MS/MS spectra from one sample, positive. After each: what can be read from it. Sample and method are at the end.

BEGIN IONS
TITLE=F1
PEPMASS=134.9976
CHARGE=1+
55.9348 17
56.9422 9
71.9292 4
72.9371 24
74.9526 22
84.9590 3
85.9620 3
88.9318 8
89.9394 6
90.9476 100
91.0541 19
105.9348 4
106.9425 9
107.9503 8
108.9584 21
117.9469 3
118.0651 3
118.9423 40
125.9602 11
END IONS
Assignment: Likely inorganic or metal-containing ion. Retention time: 0.4 min.

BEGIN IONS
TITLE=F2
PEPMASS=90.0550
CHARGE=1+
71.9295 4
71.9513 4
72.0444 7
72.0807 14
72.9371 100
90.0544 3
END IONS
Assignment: The ion is C3H8NO2+. Much of the strong signal is not assigned to this ion. Retention time: 0.4 min.

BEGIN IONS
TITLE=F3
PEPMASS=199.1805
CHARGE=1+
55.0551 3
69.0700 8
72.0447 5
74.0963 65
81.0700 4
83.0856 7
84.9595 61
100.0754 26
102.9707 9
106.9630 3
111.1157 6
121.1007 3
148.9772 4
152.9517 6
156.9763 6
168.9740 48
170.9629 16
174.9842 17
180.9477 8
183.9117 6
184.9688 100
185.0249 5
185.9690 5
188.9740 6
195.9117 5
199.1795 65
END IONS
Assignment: Likely formula C11H22N2O ([M+H]+, ion C11H23N2O+). Much of the strong signal is not assigned to this ion. Retention time: 0.4 min.

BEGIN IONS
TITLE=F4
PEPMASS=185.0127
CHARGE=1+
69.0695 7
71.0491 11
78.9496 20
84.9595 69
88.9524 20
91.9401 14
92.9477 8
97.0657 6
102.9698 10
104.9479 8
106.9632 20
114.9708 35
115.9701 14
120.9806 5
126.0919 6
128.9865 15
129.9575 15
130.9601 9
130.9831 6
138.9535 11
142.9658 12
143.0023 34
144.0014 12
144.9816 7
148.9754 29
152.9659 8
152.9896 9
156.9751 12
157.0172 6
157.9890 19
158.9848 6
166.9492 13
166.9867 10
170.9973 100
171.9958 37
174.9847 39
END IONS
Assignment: Likely inorganic or metal-containing ion. Retention time: 0.4 min.

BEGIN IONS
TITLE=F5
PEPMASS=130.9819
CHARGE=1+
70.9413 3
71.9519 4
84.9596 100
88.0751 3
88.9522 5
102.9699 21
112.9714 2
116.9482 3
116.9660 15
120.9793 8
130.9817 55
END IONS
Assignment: Likely inorganic or metal-containing ion. Retention time: 0.4 min.

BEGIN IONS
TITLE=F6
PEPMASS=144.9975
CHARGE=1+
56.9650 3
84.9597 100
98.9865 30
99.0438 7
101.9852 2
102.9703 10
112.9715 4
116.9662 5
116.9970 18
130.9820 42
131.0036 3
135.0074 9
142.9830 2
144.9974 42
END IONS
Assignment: Likely inorganic or metal-containing ion. Retention time: 0.4 min.

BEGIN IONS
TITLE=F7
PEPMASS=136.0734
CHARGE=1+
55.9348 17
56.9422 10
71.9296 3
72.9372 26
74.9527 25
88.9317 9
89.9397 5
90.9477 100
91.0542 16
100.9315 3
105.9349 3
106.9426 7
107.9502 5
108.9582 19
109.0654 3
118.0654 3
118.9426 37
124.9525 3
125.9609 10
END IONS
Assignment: Likely inorganic or metal-containing ion. Retention time: 0.4 min.

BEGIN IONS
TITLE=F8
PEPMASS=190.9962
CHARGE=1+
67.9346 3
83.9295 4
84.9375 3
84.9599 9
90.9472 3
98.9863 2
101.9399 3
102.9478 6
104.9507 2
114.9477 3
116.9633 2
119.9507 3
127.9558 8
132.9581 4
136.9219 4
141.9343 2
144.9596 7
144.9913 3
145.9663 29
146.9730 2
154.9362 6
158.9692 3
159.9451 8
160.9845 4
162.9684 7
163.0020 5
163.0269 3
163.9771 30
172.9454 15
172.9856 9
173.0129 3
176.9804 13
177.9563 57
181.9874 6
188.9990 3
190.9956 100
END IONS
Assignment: Likely inorganic or metal-containing ion. Retention time: 0.4 min.

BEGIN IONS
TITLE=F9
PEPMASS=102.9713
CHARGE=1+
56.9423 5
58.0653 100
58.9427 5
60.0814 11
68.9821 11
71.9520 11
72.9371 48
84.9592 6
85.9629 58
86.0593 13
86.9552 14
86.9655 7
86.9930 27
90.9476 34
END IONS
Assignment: Likely inorganic or metal-containing ion. Retention time: 0.4 min.

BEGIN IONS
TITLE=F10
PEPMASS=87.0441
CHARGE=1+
60.0450 6
69.0337 16 C4H5O+
69.0703 19
71.0127 21 C3H3O2+
87.0443 100 C4H7O2+ precursor
END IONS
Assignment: Likely formula C4H6O2 ([M+H]+, ion C4H7O2+). Retention time: 0.4 min.
Possible structures for C4H6O2 [M+H]+ (probability): Vinyl acetate, C=COC(C)=O 0.15; beta-Butyrolactone, CC1CC(=O)O1 0.03; none of these 0.82

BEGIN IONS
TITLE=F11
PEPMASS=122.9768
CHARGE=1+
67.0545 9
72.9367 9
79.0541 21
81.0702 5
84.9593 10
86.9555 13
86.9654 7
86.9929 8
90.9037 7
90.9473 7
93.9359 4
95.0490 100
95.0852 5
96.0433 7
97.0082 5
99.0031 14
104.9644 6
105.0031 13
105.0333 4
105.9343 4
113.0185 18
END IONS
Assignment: Losses from the precursor: 2 H2O to 86.9555. Retention time: 0.5 min.

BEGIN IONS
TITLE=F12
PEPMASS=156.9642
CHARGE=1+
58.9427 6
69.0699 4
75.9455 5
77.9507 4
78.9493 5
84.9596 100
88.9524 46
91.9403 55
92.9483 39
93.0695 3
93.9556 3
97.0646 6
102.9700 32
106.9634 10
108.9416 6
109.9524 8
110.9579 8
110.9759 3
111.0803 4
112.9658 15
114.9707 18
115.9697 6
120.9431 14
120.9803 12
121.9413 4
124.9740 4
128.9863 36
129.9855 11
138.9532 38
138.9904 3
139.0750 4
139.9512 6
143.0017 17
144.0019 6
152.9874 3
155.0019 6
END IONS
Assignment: Likely inorganic or metal-containing ion. Retention time: 0.5 min.

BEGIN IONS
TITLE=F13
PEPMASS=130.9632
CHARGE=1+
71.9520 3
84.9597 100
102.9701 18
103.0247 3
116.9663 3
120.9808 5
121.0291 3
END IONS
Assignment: Likely inorganic or metal-containing ion. Retention time: 0.5 min.

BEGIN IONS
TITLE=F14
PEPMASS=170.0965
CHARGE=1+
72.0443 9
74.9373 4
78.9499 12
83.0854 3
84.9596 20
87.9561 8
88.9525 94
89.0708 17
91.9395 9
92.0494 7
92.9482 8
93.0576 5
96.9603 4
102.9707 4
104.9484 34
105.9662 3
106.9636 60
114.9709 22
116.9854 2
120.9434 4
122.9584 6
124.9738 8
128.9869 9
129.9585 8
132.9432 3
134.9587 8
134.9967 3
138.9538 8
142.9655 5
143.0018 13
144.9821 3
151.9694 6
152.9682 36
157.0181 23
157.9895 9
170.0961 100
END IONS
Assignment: Ion formula probably C12H12N+. Much of the strong signal is not assigned to this ion. Retention time: 0.5 min.

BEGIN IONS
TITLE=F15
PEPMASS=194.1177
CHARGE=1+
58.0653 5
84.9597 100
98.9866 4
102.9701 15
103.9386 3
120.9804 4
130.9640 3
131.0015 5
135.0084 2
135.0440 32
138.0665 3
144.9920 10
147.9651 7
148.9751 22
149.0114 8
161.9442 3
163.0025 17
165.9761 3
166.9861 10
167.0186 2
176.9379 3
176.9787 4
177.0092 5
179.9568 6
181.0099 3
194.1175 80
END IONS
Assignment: The ion is C11H16NO2+. A better scan would help confirm this. Much of the strong signal is not assigned to this ion. Retention time: 0.5 min.

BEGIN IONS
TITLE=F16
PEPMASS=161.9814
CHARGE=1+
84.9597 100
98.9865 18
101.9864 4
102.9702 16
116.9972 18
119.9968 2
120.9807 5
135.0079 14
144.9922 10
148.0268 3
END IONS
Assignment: Likely inorganic or metal-containing ion. Retention time: 0.5 min.

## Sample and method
Organism or sample type: Mus musculus
Instrument: Q Exactive HF
Sample metadata: material: pancreatic islets
Project: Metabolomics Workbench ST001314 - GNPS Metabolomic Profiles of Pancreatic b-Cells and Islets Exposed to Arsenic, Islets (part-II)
